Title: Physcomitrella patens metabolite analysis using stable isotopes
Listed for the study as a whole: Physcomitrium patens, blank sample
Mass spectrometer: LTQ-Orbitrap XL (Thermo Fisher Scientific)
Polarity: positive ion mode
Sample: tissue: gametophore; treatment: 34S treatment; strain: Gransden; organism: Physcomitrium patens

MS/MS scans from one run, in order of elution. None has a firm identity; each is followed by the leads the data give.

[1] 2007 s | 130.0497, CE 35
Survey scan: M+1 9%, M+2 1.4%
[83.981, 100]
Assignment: Ion formula C5H8NO3+; adduct and structure open. This scan alone may not settle the call. Much of the strong signal is not assigned to this ion.

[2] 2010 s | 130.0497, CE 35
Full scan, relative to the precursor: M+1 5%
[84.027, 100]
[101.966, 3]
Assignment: Ion formula C5H8NO3+; adduct and structure open. This scan alone may not settle the call. Much of the strong signal is not assigned to this ion.

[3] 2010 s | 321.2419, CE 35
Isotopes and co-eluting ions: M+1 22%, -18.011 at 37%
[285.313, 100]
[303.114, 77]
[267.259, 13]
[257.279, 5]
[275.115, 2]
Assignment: Tentative composition C20H33O3+. This scan alone may not settle the call. Much of the strong signal is not assigned to this ion.

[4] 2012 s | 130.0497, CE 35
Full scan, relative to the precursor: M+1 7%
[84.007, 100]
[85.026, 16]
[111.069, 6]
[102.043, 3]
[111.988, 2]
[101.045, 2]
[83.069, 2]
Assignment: Ion formula C5H8NO3+; adduct and structure open. This scan alone may not settle the call. Confidence 0.92.
Assigned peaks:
- 84.007 = C3H2NO2+ loss of C2H6O

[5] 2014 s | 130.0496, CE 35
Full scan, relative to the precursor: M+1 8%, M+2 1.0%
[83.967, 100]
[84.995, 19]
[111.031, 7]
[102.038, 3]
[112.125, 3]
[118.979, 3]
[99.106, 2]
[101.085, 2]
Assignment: Ion formula C5H8NO3+; adduct and structure open. This scan alone may not settle the call. Much of the strong signal is not assigned to this ion.

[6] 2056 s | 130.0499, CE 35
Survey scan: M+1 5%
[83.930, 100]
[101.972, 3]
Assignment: Tentative composition C5H8NO3+. Much of the strong signal is not assigned to this ion.

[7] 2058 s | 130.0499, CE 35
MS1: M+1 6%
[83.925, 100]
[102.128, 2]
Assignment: Tentative composition C5H8NO3+. Much of the strong signal is not assigned to this ion.

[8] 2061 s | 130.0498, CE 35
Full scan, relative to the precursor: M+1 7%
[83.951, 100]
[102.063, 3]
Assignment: Tentative composition C5H8NO3+. Much of the strong signal is not assigned to this ion.

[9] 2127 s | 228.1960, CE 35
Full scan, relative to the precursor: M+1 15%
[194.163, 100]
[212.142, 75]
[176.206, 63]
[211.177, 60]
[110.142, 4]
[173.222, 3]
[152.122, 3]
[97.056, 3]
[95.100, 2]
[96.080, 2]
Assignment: Tentative composition C13H26NO2+. This scan alone may not settle the call. Much of the strong signal is not assigned to this ion.

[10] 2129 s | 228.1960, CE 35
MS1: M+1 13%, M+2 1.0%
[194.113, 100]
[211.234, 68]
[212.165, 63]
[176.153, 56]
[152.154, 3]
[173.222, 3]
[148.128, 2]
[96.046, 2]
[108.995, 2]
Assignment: Tentative composition C13H26NO2+. This scan alone may not settle the call. Much of the strong signal is not assigned to this ion.

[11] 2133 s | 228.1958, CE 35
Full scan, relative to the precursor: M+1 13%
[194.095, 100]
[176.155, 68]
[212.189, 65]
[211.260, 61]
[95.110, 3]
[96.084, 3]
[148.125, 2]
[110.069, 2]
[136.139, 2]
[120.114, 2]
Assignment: Tentative composition C13H26NO2+. This scan alone may not settle the call. Much of the strong signal is not assigned to this ion.

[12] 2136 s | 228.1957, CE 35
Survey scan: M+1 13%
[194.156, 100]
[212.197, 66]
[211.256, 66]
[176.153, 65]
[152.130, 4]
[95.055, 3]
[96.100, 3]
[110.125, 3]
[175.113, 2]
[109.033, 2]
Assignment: Tentative composition C13H26NO2+. This scan alone may not settle the call. Much of the strong signal is not assigned to this ion.

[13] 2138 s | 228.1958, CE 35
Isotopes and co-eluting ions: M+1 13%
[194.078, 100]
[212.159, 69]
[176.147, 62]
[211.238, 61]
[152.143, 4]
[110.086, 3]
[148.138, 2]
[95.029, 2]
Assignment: Tentative composition C13H26NO2+. Much of the strong signal is not assigned to this ion.

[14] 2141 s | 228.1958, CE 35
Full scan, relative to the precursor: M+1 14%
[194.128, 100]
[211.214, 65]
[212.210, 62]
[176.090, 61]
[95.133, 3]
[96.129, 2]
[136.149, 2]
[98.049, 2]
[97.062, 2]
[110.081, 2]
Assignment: Tentative composition C13H26NO2+. This scan alone may not settle the call. Much of the strong signal is not assigned to this ion.

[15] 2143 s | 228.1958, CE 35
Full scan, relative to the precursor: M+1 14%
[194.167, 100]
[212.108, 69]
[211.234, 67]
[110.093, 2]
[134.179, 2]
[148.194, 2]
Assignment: Tentative composition C13H26NO2+. Much of the strong signal is not assigned to this ion.

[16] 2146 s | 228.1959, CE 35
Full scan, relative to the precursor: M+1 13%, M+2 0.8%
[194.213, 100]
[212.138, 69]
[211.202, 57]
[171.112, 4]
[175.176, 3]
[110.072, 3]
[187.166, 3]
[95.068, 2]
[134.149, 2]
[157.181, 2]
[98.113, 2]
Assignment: Tentative composition C13H26NO2+. This scan alone may not settle the call. Much of the strong signal is not assigned to this ion.

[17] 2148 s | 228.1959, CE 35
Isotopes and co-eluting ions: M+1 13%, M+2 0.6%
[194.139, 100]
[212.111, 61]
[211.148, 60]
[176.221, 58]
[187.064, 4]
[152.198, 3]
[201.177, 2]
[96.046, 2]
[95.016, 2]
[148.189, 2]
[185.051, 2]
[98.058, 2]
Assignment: Tentative composition C13H26NO2+. Much of the strong signal is not assigned to this ion.

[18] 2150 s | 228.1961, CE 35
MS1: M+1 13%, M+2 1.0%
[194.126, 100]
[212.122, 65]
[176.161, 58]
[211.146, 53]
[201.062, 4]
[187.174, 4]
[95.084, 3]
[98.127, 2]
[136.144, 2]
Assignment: Tentative composition C13H26NO2+. This scan alone may not settle the call. Much of the strong signal is not assigned to this ion.

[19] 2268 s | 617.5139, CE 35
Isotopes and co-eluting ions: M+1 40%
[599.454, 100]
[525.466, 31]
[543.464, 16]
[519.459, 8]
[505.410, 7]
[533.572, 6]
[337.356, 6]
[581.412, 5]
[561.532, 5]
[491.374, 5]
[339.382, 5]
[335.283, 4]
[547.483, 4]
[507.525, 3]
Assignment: Tentative composition C39H69O5+. Much of the strong signal is not assigned to this ion.

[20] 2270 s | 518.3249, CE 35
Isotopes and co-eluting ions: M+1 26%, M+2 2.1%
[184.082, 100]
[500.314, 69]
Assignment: Ion formula C26H49NO7P+; adduct and structure open. This scan alone may not settle the call.

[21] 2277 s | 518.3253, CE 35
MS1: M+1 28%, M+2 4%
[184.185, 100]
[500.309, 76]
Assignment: Ion formula C26H49NO7P+; adduct and structure open. This scan alone may not settle the call. Much of the strong signal is not assigned to this ion.

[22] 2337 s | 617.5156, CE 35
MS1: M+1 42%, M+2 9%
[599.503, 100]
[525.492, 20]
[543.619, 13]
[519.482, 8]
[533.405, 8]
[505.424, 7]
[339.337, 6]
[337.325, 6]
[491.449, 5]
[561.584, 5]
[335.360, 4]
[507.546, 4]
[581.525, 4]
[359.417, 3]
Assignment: Tentative composition C39H69O5+. Confidence 0.69.
Assigned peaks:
- 599.503 = C39H67O4+ loss of H2O
- 525.492 = C33H65O4+ loss of C6H4O
- 519.482 = C34H63O3+ loss of C5H6O2
- 505.424 = C32H57O4+
- 491.449 = C32H59O3+

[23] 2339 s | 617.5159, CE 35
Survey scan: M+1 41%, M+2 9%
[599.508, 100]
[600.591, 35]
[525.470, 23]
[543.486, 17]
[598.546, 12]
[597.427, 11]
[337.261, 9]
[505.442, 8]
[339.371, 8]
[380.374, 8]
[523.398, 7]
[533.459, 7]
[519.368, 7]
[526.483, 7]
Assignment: Tentative composition C39H69O5+. Confidence 0.66.
Assigned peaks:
- 599.508 = C39H67O4+ loss of H2O
- 533.459 = C34H61O4+ loss of C5H8O
- 525.470 = C36H61O2+ loss of C3H8O3
- 505.442 = C36H57O+

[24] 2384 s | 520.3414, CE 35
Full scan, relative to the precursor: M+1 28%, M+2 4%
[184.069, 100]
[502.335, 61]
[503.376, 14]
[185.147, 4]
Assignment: Tentative composition C26H51NO7P+. This scan alone may not settle the call.

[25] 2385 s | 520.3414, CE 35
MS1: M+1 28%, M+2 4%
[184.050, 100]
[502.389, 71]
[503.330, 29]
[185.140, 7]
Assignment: Tentative composition C26H51NO7P+. This scan alone may not settle the call. Much of the strong signal is not assigned to this ion.

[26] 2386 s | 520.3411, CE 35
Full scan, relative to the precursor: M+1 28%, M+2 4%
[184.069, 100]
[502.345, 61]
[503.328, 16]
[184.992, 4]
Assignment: Tentative composition C26H51NO7P+. This scan alone may not settle the call. Much of the strong signal is not assigned to this ion.

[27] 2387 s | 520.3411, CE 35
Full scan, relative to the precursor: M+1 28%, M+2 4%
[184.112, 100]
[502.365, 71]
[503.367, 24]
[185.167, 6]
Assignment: Tentative composition C26H51NO7P+. This scan alone may not settle the call. Confidence 0.74.
Assigned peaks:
- 184.112 = C13H14N+

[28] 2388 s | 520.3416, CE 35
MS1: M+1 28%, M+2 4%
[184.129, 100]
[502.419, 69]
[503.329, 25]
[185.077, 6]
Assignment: Tentative composition C26H51NO7P+. This scan alone may not settle the call. Much of the strong signal is not assigned to this ion.

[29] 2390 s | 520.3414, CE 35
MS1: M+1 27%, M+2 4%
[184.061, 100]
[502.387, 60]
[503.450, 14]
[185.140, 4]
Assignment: Tentative composition C26H51NO7P+. This scan alone may not settle the call. Confidence 0.74.
Assigned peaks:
- 184.061 = C8H10NO4+
